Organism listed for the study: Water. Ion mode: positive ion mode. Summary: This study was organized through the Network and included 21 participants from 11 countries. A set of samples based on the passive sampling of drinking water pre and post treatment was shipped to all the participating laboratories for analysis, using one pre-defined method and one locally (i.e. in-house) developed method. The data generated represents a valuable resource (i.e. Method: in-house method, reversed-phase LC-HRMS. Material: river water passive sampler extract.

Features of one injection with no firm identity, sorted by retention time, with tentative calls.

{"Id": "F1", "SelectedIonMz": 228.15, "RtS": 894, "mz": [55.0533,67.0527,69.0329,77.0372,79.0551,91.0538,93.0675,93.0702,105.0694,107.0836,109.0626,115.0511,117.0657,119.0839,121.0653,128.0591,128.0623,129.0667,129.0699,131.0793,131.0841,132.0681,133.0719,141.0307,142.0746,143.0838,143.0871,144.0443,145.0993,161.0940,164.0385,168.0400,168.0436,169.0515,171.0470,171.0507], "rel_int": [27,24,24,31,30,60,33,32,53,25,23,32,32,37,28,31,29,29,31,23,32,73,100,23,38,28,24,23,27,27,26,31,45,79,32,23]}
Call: Fragments with one fitting formula: 129.0699 C10H9+, 93.0702 C7H9+. No formula scored well. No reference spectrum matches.

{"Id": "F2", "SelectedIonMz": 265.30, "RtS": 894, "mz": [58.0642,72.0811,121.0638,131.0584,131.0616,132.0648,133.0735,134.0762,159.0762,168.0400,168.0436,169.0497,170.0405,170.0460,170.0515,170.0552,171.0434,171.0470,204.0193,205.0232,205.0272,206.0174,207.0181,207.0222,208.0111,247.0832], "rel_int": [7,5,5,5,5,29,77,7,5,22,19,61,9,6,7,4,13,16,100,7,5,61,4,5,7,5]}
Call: No formula scored well. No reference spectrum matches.

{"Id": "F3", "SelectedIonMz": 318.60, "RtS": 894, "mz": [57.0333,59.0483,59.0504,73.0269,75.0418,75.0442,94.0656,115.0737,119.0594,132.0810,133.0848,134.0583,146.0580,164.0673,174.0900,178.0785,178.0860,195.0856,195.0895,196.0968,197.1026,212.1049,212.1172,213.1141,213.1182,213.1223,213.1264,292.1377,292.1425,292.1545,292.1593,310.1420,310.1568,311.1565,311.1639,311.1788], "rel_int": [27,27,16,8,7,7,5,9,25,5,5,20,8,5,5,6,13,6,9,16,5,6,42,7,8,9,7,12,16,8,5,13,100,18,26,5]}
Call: Fragments with one fitting formula: 75.0442 C3H7O2+, 57.0333 C3H5O+. No formula scored well. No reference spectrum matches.

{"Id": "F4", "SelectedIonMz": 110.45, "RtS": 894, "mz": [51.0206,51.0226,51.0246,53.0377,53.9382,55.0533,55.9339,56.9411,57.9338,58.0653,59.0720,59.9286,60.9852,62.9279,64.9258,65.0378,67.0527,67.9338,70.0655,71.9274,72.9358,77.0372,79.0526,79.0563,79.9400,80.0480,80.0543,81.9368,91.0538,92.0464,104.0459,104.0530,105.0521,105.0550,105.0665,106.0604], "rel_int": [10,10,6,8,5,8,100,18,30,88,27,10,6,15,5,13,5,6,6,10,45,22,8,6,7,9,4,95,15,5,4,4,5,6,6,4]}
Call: No formula scored well. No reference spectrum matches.

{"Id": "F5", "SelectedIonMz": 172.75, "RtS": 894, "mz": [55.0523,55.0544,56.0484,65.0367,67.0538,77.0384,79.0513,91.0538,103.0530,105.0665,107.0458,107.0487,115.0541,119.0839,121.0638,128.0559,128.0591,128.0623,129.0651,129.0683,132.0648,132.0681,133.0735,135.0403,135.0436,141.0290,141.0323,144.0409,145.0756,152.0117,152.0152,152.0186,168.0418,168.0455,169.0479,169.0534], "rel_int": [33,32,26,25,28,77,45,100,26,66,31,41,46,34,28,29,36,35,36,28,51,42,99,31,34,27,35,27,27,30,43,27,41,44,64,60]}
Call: No formula scored well. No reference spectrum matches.

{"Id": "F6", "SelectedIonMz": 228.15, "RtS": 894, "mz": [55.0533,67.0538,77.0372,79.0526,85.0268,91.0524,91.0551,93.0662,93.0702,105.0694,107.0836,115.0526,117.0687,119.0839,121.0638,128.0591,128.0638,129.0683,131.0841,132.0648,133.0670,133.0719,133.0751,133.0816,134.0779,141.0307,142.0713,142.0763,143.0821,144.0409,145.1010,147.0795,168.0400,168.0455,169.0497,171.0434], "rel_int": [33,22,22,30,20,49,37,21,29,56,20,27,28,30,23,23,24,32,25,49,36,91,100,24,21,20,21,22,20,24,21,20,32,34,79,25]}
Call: Fragments with one fitting formula: 93.0702 C7H9+, 67.0538 C5H7+. No formula scored well. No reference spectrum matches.

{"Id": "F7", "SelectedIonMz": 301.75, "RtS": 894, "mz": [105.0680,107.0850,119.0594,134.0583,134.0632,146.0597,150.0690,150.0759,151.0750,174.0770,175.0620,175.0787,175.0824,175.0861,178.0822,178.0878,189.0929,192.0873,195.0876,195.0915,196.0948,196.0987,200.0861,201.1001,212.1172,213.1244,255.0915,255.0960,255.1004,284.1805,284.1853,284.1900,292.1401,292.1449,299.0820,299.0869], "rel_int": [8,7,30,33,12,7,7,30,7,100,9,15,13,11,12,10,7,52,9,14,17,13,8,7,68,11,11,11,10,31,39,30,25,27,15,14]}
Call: No formula scored well. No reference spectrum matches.

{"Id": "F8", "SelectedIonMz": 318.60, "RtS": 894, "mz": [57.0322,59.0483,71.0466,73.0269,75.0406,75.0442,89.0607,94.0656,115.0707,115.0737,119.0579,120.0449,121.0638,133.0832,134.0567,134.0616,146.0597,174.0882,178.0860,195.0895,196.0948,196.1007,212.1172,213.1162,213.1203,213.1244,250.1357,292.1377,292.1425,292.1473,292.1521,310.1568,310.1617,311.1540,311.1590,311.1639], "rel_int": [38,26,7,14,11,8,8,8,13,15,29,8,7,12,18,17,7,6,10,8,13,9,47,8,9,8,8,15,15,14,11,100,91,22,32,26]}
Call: Fragments with one fitting formula: 94.0656 C6H8N+, 75.0442 C3H7O2+. No formula scored well. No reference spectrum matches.

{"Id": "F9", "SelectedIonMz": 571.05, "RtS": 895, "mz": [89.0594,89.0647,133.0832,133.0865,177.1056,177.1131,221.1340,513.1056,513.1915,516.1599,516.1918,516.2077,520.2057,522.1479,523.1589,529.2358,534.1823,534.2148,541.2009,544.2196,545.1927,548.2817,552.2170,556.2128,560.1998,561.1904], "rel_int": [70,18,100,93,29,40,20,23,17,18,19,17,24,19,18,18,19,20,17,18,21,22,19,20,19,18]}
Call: Fragments with one fitting formula: 89.0594 C4H9O2+. Commonly read as 89.0594 (polyethylene glycol unit), though other structures fit. No formula scored well. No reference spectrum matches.

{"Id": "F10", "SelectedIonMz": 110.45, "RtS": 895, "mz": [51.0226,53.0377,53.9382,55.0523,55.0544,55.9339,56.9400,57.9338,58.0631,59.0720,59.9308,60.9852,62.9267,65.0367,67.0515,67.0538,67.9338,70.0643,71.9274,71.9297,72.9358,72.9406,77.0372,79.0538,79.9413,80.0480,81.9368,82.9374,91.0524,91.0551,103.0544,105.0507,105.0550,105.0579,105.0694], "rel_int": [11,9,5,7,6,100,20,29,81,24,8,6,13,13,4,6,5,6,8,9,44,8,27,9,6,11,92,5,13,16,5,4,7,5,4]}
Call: No formula scored well. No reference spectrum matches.

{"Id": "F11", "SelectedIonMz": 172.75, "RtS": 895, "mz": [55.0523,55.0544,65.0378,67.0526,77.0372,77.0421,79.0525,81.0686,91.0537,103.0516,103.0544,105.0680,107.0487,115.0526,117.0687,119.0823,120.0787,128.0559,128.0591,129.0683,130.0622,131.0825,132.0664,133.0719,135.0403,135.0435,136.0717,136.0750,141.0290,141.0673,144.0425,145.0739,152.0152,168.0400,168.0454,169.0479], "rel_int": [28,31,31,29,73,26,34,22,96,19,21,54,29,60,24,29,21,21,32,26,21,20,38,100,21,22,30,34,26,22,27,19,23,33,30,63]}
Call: No formula scored well. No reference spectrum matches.

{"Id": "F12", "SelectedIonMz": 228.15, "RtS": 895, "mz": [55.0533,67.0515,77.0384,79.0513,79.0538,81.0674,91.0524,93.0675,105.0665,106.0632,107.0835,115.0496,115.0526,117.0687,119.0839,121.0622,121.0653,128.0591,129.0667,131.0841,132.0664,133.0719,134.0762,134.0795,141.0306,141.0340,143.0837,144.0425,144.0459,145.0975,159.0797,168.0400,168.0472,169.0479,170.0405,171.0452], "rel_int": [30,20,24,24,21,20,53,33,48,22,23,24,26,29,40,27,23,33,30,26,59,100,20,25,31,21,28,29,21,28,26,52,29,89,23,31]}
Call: Fragments with one fitting formula: 77.0384 C6H5+. No formula scored well. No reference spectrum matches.

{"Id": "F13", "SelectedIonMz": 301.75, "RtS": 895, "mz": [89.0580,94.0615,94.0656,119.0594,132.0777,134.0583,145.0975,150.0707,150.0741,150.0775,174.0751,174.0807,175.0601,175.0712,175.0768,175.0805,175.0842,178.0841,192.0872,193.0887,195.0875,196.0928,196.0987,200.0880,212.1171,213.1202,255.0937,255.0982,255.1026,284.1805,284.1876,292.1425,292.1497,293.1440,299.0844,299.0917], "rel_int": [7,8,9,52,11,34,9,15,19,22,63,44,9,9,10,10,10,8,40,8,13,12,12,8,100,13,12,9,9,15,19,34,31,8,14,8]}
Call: Fragments with one fitting formula: 94.0656 C6H8N+. No formula scored well. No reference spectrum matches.

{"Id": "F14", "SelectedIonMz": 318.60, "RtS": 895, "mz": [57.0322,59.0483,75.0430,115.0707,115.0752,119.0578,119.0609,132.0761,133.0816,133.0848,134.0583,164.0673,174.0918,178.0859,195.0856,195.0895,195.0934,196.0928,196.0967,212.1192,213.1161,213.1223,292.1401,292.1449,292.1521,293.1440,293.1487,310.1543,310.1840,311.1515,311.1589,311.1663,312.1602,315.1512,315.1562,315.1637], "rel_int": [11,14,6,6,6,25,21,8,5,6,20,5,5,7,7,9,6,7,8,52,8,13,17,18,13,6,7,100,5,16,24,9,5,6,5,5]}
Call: Fragments with one fitting formula: 115.0752 C6H11O2+. No formula scored well. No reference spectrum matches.

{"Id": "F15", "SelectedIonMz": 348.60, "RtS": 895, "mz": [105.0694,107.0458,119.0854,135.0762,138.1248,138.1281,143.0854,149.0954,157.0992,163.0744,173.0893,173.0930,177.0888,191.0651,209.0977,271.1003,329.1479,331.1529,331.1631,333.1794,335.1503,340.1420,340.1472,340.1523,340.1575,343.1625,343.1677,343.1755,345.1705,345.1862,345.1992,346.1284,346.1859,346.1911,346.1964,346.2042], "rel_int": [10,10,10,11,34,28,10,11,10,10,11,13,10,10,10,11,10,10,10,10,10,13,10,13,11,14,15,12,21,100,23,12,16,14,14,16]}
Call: Fragments with one fitting formula: 138.1281 C9H16N+, 119.0854 C9H11+. No formula scored well. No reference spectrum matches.

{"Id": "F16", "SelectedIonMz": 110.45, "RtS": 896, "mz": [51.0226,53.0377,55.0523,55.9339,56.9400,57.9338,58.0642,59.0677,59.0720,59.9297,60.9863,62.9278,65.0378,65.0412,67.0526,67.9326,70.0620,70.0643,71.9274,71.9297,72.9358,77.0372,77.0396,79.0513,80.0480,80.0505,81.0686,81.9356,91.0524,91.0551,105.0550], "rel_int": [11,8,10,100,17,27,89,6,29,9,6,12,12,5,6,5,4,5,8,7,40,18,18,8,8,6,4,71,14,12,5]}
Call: No formula scored well. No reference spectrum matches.
